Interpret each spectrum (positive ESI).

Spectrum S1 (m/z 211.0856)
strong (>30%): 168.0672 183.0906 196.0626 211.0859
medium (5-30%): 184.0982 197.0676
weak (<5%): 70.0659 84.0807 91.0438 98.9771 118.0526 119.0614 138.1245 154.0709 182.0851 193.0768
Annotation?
[M+H]+ of C13H10N2O, probably Pyocyanin, C[n+]1c2ccccc2nc2c([O-])cccc21. Class: Diazanaphthalenes. (p = 0.88). Elutes at 2.5 min.
Annotated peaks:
168.0672: C11H8N2+•
183.0906: C12H11N2+ loss of CO
196.0626: C12H8N2O+•
211.0859: precursor
Candidates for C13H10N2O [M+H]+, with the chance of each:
Pyocyanin, C[n+]1c2ccccc2nc2c([O-])cccc21 88%
not listed 12%

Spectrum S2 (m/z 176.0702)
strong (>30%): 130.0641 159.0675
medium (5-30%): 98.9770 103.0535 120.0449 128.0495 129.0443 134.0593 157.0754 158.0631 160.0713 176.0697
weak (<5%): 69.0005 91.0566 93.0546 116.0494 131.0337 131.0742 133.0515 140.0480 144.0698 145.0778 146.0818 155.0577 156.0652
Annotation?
C10H10NO2+; most likely C10H9NO2 as [M+H]+. No structure assigned. This scan alone may not settle the call. (p = 0.92). Elutes at 2.5 min.
Annotated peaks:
103.0535: C8H7+ loss of C2H3NO2
120.0449: C7H6NO+ loss of C3H4O
128.0495: C9H6N+ loss of CH4O2
130.0641: C9H8N+ loss of CH2O2
134.0593: C8H8NO+ loss of C2H2O
159.0675: C10H9NO+•
176.0697: precursor
Candidates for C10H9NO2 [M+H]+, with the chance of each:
6-Methoxyquinoline N-oxide, COc1ccc2c(ccc[n+]2[O-])c1 8%
Cc1cc(O)c2ccccc2[n+]1[O-] (in silico) 6%
2-methoxy-1-oxidoquinolin-1-ium, COc1ccc2ccccc2[n+]1[O-] 3%
not listed 83%

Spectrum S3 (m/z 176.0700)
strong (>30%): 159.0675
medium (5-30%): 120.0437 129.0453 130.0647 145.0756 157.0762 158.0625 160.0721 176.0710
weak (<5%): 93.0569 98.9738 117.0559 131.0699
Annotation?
C10H10NO2+; most likely C10H9NO2 as [M+H]+. No structure assigned. This scan alone may not settle the call. (p = 0.92). Elutes at 2.5 min.
Annotated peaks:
120.0437: C7H6NO+ loss of C3H4O
130.0647: C9H8N+ loss of CH2O2
159.0675: C10H9NO+•
176.0710: precursor
Candidates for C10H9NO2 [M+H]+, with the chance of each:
6-Methoxyquinoline N-oxide, COc1ccc2c(ccc[n+]2[O-])c1 8%
Cc1cc(O)c2ccccc2[n+]1[O-] (in silico) 6%
2-methoxy-1-oxidoquinolin-1-ium, COc1ccc2ccccc2[n+]1[O-] 3%
not listed 83%

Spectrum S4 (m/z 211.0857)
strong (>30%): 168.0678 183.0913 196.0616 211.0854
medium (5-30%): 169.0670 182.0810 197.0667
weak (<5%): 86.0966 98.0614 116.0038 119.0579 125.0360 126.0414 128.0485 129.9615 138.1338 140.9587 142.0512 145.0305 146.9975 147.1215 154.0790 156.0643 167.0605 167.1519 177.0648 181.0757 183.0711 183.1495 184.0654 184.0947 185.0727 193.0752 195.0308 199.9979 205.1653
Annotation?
[M+H]+ of C13H10N2O, probably Pyocyanin, C[n+]1c2ccccc2nc2c([O-])cccc21. Class: Diazanaphthalenes. (p = 0.87). Elutes at 2.6 min.
Annotated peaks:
167.0605: C11H7N2+ loss of C2H4O
168.0678: C11H8N2+•
181.0757: C12H9N2+ loss of CH2O
183.0913: C12H11N2+ loss of CO
193.0752: C13H9N2+ loss of H2O
196.0616: C12H8N2O+•
211.0854: precursor
Candidates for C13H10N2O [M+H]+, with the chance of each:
Pyocyanin, C[n+]1c2ccccc2nc2c([O-])cccc21 87%
not listed 13%

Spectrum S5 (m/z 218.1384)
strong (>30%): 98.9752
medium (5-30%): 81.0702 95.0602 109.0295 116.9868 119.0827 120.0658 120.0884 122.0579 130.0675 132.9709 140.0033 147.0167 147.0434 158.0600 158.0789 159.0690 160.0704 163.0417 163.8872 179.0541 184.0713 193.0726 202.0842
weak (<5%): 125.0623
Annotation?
Best ion formula, uncertain: C10H20NO4+. Some main peaks are unassigned, so the spectrum may be mixed. Elutes at 2.6 min.

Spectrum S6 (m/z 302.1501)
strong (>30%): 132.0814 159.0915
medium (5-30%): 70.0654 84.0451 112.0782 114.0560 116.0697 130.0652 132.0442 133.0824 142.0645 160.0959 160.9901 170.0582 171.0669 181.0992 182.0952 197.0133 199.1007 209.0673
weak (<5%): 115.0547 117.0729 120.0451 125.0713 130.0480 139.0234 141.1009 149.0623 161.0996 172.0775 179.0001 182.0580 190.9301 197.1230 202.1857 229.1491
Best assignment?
[M+H]+ of C16H19N3O3; probably trp-pro, NC(Cc1c[nH]c2ccccc12)C(=O)N1CCCC1C(=O)O or a near isomer. Class: Carboxylic acids and derivatives. (p = 0.80). Elutes at 2.6 min.
Annotated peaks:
70.0654: C4H8N+
84.0451: C4H6NO+
115.0547: C9H7+
116.0697: C5H10NO2+
125.0713: C6H9N2O+
130.0652: C9H8N+
132.0442: C8H6NO+
141.1009: C7H13N2O+
142.0645: C10H8N+
159.0915: C10H11N2+
182.0952: C13H12N+
Candidates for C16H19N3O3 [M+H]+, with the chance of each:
trp-pro, NC(Cc1c[nH]c2ccccc12)C(=O)N1CCCC1C(=O)O 80%
not listed 20%

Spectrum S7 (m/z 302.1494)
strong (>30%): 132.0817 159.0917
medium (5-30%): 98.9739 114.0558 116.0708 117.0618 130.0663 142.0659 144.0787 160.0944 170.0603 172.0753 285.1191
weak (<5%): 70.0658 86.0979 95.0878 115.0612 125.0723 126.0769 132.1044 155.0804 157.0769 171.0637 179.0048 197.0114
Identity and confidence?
Tentatively trp-pro, NC(Cc1c[nH]c2ccccc12)C(=O)N1CCCC1C(=O)O or a related isomer (C16H19N3O3, [M+H]+). Class: Carboxylic acids and derivatives. This scan alone may not settle the call. (p = 0.70). Elutes at 2.6 min.
Annotated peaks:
70.0658: C4H8N+
116.0708: C5H10NO2+
159.0917: C10H11N2+
170.0603: C11H8NO+
172.0753: C11H10NO+
Candidates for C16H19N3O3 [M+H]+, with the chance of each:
trp-pro, NC(Cc1c[nH]c2ccccc12)C(=O)N1CCCC1C(=O)O 39%
NC(Cc1cc2ccccc2[nH]1)C(=O)N1CCCC1C(=O)O 3%
not listed 58%

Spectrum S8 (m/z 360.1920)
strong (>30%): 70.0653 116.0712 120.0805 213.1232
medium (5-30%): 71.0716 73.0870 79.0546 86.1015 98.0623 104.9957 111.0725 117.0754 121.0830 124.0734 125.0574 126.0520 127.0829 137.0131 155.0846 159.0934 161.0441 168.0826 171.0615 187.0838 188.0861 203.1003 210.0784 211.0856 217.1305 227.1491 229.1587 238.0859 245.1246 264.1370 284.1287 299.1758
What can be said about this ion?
C19H26N3O4+; most likely C19H25N3O4 as [M+H]+. No structure assigned. (p = 0.74). Elutes at 2.6 min.
Annotated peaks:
70.0653: C4H8N+
79.0546: C6H7+
116.0712: C5H10NO2+
120.0805: C8H10N+
155.0846: C12H11+
211.0856: C13H11N2O+
213.1232: C10H17N2O3+
229.1587: C16H21O+
264.1370: C18H18NO+ loss of CH8N2O3
284.1287: C17H18NO3+ loss of C2H8N2O
299.1758: C18H23N2O2+ loss of CH3NO2
Candidates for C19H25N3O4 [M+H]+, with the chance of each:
Phe-Pro-Pro, NC(Cc1ccccc1)C(=O)N1CCCC1C(=O)N1CCCC1C(=O)O 43%
Pro-Phe-Pro, O=C(NC(Cc1ccccc1)C(=O)N1CCCC1C(=O)O)C1CCCN1 11%
not listed 46%

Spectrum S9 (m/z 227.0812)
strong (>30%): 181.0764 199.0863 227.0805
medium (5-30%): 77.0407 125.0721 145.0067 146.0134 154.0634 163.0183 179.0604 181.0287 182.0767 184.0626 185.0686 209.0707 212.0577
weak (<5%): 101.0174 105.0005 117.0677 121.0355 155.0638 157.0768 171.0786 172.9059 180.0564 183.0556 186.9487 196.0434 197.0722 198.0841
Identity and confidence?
Best ion formula, uncertain: C13H11N2O2+. (p = 0.89). Elutes at 2.8 min.
Annotated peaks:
179.0604: C12H7N2+ loss of CH4O2
181.0764: C12H9N2+ loss of CH2O2
184.0626: C11H8N2O+•
199.0863: C12H11N2O+ loss of CO
209.0707: C13H9N2O+ loss of H2O
212.0577: C12H8N2O2+•
227.0805: precursor
Candidates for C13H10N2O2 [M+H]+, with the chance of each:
Sphecoline A, CC(O)C1=NC(=O)C=C2C1=Nc1ccccc12 10%
not listed 90%

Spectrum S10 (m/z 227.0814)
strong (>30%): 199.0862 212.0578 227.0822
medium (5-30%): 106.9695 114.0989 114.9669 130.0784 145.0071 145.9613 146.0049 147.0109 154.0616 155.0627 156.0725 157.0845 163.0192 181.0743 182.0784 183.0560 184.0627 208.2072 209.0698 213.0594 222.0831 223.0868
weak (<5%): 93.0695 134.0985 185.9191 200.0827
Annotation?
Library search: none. No formula scored well. Losses from the precursor: H2O to 209.0698, CO to 199.0862. Low-mass fragments fit 93.0695 C7H9+. Elutes at 2.8 min.

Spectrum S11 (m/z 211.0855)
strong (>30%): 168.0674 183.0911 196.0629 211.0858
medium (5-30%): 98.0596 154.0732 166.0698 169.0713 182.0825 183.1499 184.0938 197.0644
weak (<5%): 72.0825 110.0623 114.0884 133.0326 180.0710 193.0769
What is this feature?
Ion formula C13H11N2O+; adduct and structure open. This scan alone may not settle the call. (p = 0.98). Elutes at 2.8 min.
Annotated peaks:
168.0674: C11H8N2+•
182.0825: C12H10N2+•
183.0911: C12H11N2+ loss of CO
196.0629: C12H8N2O+•
211.0858: precursor

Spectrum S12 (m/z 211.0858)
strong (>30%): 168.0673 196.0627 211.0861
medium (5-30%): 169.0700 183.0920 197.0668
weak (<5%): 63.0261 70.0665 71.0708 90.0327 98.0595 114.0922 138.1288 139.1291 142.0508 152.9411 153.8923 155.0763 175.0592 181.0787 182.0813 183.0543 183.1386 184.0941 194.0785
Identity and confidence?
C13H11N2O+; most likely C13H10N2O as [M+H]+. No structure assigned. This scan alone may not settle the call. (p = 0.83). Elutes at 2.8 min.
Annotated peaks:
168.0673: C11H8N2+•
183.0543: C11H7N2O+ loss of C2H4
183.0920: C12H11N2+ loss of CO
196.0627: C12H8N2O+•
211.0861: precursor
Candidates, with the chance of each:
Pyocyanin, C[n+]1c2ccccc2nc2c([O-])cccc21 as [M+H]+ 27%
C[n+]1c2ccccc2nc2cc(O)ccc21 as [M]+ 4%
not listed 69%

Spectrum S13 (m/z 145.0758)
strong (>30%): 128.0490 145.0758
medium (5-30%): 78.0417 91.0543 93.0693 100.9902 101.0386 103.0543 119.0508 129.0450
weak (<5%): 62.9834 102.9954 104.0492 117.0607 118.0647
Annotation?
Tentatively 4-Aminoquinoline, Nc1ccnc2ccccc12 (C9H8N2, [M+H]+). Class: Quinolines and derivatives. (p = 0.56). Elutes at 2.9 min.
Annotated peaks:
91.0543: C7H7+ loss of C2H2N2
101.0386: C8H5+ loss of CH4N2
103.0543: C8H7+ loss of CH2N2
104.0492: C7H6N+ loss of C2H3N
118.0647: C8H8N+ loss of HCN
128.0490: C9H6N+ loss of NH3
129.0450: C8H5N2+ loss of CH4
145.0758: precursor
Candidates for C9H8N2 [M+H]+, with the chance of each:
4-Aminoquinoline, Nc1ccnc2ccccc12 56%
2-aminoquinoline, Nc1ccc2ccccc2n1 15%
not listed 29%

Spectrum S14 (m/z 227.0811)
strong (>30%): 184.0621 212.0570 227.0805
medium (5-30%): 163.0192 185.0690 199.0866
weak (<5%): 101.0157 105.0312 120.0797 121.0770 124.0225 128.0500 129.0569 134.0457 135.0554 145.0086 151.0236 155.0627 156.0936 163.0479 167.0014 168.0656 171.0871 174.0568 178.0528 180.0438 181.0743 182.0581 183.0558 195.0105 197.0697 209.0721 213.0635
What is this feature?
C13H11N2O2+; most likely C13H10N2O2 as [M+H]+. No structure assigned. This scan alone may not settle the call. (p = 0.79). Elutes at 2.9 min.
Annotated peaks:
135.0554: C7H7N2O+ loss of C6H4O
184.0621: C11H8N2O+•
197.0697: C12H9N2O+ loss of CH2O
199.0866: C12H11N2O+ loss of CO
212.0570: C12H8N2O2+•
227.0805: precursor

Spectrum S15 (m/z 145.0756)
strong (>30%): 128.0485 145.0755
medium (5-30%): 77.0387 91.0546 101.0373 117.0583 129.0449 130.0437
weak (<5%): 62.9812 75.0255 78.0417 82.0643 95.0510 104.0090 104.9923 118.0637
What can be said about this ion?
C9H9N2+; most likely C9H8N2 as [M+H]+. No structure assigned. This scan alone may not settle the call. (p = 0.92). Elutes at 2.9 min.
Annotated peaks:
77.0387: C6H5+ loss of C3H4N2
91.0546: C7H7+ loss of C2H2N2
101.0373: C8H5+ loss of CH4N2
128.0485: C9H6N+ loss of NH3
129.0449: C8H5N2+ loss of CH4
145.0755: precursor
Candidates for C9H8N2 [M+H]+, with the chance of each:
2-aminoquinoline, Nc1ccc2ccccc2n1 22%
4-Aminoquinoline, Nc1ccnc2ccccc12 14%
8-Aminoquinoline, Nc1cccc2cccnc12 7%
isoquinolin-1-amine, Nc1nccc2ccccc12 3%
not listed 54%

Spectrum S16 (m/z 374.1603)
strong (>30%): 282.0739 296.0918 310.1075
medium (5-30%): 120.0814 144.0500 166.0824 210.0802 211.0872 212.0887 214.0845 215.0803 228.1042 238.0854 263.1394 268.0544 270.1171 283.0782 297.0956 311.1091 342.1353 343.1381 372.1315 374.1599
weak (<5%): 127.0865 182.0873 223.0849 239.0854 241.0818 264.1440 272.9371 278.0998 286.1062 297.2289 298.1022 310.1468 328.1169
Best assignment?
Best ion formula, uncertain: C20H24NO6+. This scan alone may not settle the call. (p = 0.89). Elutes at 2.9 min.
Annotated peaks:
214.0845: C13H12NO2+
238.0854: C15H12NO2+
239.0854: C19H11+
278.0998: C14H16NO5+ loss of C6H8O
286.1062: C16H16NO4+ loss of C4H8O2
296.0918: C17H14NO4+ loss of C3H10O2
310.1075: C18H16NO4+ loss of C2H8O2
328.1169: C18H18NO5+ loss of C2H6O
374.1599: precursor
Candidates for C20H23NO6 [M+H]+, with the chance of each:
COCOc1c(OC)ccc2[nH]c(-c3cc(OC)c(OC)c(OC)c3)cc12 12%
COCOc1c(OC)ccc2cc(-c3cc(OC)c(OC)c(OC)c3)[nH]c12 8%
COC(=O)C1=C(C)N(C)C(C)=C(C(=O)OC)C1c1ccc(C(=O)OC)cc1 6%
not listed 74%

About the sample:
Organism: Pseudomonas aeruginosa
MS platform: impact
Medium: SDSU artificial sputum medium
Setting: static 24-well plate, 37 C
Strain: PAO1
Porcine gastric mucin % w/v: 2
Time: 72 h
Title: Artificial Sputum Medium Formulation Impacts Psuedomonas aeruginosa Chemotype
Keywords: artificial sputum medium, ASM, Biofilm
MassIVE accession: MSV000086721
